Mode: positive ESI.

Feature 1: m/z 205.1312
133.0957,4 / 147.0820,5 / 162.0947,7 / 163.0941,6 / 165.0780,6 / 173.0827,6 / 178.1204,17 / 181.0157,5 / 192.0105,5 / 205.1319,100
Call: Ion formula C10H18N2NaO+; adduct and structure open. A better scan would help confirm this. Retention 3.0 min.

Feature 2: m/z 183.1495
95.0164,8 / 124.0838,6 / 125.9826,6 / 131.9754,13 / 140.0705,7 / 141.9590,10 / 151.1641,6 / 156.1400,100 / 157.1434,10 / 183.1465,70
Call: Neutral losses: HCN to 156.1400. By mass alone: 156.1400 C9H18NO+. Retention 3.0 min.

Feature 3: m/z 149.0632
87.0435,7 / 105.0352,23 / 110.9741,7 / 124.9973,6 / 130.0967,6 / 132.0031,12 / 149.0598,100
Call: By mass alone: 87.0435 C4H7O2+. Retention 3.1 min.

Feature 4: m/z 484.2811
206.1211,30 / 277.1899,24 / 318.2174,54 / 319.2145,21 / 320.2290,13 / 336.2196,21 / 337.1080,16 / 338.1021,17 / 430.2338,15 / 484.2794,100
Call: Tentative composition C27H38N3O5+. A better scan would help confirm this. Retention 3.1 min.

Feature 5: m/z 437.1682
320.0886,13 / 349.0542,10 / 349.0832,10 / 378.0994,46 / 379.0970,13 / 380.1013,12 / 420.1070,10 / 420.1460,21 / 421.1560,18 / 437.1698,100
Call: Tentative composition C24H25N2O6+. A better scan would help confirm this. Retention 3.2 min.

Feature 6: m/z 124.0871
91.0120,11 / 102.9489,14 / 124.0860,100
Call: Tentative composition C6H10N3+. A better scan would help confirm this. Retention 3.2 min.

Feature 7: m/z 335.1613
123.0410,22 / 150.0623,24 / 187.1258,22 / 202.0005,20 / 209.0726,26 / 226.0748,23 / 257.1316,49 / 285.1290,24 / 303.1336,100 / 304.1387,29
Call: Tentative composition C17H23N2O5+. A better scan would help confirm this. Retention 3.3 min.

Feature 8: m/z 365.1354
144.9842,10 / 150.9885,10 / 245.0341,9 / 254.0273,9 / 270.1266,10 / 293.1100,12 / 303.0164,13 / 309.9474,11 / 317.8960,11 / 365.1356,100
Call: Tentative composition C20H22NaO5+. Another ion of the same compound would help confirm this. Retention 3.3 min.

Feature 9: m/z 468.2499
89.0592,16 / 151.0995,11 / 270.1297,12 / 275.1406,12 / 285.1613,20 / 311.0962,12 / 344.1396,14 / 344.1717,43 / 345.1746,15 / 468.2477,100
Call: By mass alone: 89.0592 C4H9O2+. Retention 3.4 min.

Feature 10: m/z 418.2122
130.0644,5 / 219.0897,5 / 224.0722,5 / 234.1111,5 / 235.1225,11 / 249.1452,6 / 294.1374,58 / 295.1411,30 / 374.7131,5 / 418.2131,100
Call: Tentative composition C25H28N3O3+. A better scan would help confirm this. Estimated probability 0.76. Retention 3.4 min.
Peak assignments: 418.2131 precursor; 235.1225 C16H15N2+; 224.0722 C14H10NO2+; 130.0644 C9H8N+

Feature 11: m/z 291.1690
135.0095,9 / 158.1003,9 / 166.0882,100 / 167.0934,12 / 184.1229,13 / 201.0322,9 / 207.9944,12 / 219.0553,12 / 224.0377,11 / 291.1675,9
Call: Tentative composition C16H23N2O3+. A better scan would help confirm this. Much of the strong signal is not assigned to this ion. Retention 3.5 min.

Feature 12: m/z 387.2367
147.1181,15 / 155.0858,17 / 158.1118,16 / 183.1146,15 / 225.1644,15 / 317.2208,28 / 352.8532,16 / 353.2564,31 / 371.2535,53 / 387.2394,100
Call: By mass alone: 155.0858 C12H11+, 147.1181 C11H15+. Retention 3.6 min.

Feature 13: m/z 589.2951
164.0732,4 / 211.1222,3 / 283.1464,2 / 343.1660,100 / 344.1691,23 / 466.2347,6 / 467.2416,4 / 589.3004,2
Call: Likely formula C33H38N4O6 ([M+H]+, ion C33H39N4O6+). The selected precursor is its M+2 isotope peak. Estimated probability 0.75. Retention 3.7 min.

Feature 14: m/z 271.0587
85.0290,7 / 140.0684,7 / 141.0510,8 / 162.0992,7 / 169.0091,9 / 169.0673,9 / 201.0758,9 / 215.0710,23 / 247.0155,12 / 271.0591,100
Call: Ion formula C15H11O5+; adduct and structure open. A better scan would help confirm this. Retention 3.7 min.

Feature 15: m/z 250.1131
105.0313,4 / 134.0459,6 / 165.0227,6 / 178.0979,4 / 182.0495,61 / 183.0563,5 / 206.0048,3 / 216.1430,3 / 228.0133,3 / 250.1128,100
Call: Tentative composition C11H16N5S+. A better scan would help confirm this. Estimated probability 0.73. Retention 3.9 min.
Peak assignments: 250.1128 precursor; 182.0495 C6H8N5S+ (C5H8 lost); 165.0227 C6H5N4S+ (C5H11N lost); 134.0459 C5H4N5+
Structure candidates for C11H15N5S [M+H]+, most likely first: N-(3-methylbut-2-enyl)-2-methylsulfanyl-7H-purin-6-amine, CSc1nc(NCC=C(C)C)c2[nH]cnc2n1, p=18%; something else, p=82%

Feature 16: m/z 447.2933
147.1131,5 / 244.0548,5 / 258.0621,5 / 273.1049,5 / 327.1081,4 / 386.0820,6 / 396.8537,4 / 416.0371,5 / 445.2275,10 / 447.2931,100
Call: Tentative composition C21H44NaO8+. Another ion of the same compound would help confirm this. Retention 3.9 min.

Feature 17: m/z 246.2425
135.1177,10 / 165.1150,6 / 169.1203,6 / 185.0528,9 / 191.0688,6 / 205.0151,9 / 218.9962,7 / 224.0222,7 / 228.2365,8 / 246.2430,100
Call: Tentative composition C14H32NO2+. A better scan would help confirm this. Retention 3.9 min.

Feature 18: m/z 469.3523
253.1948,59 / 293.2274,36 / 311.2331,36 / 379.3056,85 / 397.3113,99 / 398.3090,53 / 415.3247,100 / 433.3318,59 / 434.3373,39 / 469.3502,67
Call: Likely formula C27H48O6 ([M+H]+, ion C27H49O6+). Retention 4.0 min.

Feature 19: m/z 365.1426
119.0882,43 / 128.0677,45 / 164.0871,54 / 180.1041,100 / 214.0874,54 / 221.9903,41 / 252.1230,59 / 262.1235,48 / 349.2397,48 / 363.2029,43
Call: Unknown. Retention 4.0 min.

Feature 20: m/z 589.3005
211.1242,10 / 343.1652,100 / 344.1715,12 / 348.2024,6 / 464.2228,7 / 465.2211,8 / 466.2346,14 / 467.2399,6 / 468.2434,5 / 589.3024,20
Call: Tentative composition C33H41N4O6+. Likely class: Tetrapyrroles and derivatives. Estimated probability 0.58. Retention 4.1 min.
Peak assignments: 466.2346 C26H32N3O5+; 465.2211 C30H29N2O3+; 211.1242 C14H15N2+
Structure candidates for C33H40N4O6 [M+H]+, most likely first: C=CC1=C(C)C(CC2=NC(=Cc3[nH]c(CC4NC(=O)C(C)=C4CC)c(C)c3CCC(=O)O)C(CCC(=O)O)=C2C)NC1=O, p=39%; something else, p=61%

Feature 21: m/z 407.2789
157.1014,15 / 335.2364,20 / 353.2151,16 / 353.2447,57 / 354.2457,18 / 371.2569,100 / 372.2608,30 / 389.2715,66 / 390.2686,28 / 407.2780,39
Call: Ion formula C24H39O5+; adduct and structure open. A better scan would help confirm this. Estimated probability 0.95. Retention 4.1 min.
Peak assignments: 407.2780 precursor; 389.2715 C24H37O4+ (H2O lost); 371.2569 C24H35O3+ (2 H2O lost); 335.2364 C24H31O+ (H8O4 lost); 157.1014 C12H13+

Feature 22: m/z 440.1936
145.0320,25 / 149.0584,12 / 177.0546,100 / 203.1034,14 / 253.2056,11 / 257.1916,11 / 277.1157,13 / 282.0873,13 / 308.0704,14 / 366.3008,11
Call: Tentative composition C21H30NO9+. A better scan would help confirm this. Estimated probability 0.72. Retention 4.1 min.
Peak assignments: 257.1916 C18H25O+; 177.0546 C10H9O3+

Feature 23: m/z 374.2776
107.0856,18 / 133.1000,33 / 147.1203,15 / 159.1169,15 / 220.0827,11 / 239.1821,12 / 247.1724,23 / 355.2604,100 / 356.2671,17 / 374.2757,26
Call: Neutral losses: H2O to 356.2671. By mass alone: 107.0856 C8H11+. Retention 4.2 min.

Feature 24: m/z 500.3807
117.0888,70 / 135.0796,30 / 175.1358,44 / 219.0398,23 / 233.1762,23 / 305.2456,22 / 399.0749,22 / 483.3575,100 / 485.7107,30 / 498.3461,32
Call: Neutral losses: NH3 to 483.3575. Candidate ion formulas, none certain: C28H51N3NaO3+, score 0.25. Retention 4.2 min.

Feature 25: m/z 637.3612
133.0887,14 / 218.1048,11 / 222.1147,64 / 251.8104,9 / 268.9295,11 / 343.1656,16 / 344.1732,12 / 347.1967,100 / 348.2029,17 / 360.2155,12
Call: No annotation. Retention 4.3 min.

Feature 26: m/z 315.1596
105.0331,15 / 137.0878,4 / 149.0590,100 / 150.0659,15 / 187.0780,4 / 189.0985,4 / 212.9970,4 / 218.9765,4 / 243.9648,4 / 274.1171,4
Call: Likely formula C19H22O4 ([M+H]+, ion C19H23O4+). A better scan would help confirm this. Estimated probability 0.75. Retention 4.3 min.
Peak assignments: 149.0590 C9H9O2+; 105.0331 C7H5O+

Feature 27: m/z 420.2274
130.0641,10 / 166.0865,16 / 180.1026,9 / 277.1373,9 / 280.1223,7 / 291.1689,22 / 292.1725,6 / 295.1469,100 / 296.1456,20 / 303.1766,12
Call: Tentative composition C25H30N3O3+. Estimated probability 0.82. Retention 4.4 min.
Peak assignments: 303.1766 C22H23O+; 296.1456 C22H18N+; 180.1026 C10H14NO2+; 166.0865 C9H12NO2+

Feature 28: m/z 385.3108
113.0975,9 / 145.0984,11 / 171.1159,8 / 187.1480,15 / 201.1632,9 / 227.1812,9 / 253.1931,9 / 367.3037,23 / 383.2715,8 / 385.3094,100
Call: Tentative composition C26H41O2+. Retention 4.4 min.

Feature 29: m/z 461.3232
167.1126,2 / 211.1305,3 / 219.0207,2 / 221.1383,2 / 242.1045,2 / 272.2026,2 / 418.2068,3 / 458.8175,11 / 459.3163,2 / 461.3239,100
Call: Tentative composition C28H45O5+. A better scan would help confirm this. Retention 4.4 min.

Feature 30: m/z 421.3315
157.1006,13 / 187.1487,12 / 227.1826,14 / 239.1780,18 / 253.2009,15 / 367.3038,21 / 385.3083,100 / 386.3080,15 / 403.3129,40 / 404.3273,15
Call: Ion formula C26H45O4+; adduct and structure open. A better scan would help confirm this. Retention 4.5 min.

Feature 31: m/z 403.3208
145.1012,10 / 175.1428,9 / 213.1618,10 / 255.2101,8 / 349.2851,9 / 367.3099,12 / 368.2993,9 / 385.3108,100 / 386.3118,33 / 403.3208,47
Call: Likely formula C26H42O3 ([M+H]+, ion C26H43O3+). Estimated probability 0.77. Retention 4.5 min.
Peak assignments: 403.3208 precursor; 385.3108 C26H41O2+ (H2O lost); 255.2101 C19H27+; 145.1012 C11H13+

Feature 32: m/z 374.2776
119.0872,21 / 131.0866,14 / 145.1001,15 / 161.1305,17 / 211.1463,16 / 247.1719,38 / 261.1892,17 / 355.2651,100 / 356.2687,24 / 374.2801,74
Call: By mass alone: 131.0866 C10H11+, 119.0872 C9H11+. Candidate ion formulas, none certain: C22H36N3O2+, score 0.18. Retention 4.5 min.

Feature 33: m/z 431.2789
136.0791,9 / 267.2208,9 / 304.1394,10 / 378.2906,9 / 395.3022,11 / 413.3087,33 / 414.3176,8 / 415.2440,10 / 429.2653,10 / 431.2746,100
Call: Ion formula C24H40NaO5+; adduct and structure open. A better scan would help confirm this. Retention 4.5 min.

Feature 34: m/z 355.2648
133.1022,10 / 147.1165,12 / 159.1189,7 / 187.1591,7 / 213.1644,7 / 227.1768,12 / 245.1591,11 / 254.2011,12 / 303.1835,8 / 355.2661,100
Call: Tentative composition C24H35O2+. Retention 4.5 min.

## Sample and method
Sample origin: Homo sapiens
Instrument: impact
Method: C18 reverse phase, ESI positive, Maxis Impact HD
Time: day 24
Material: feces
Clinical group: healthy
Extract: ethanol-water (9:1)
Project: Malawi Legume Study
Tags: Stool, metabolomics
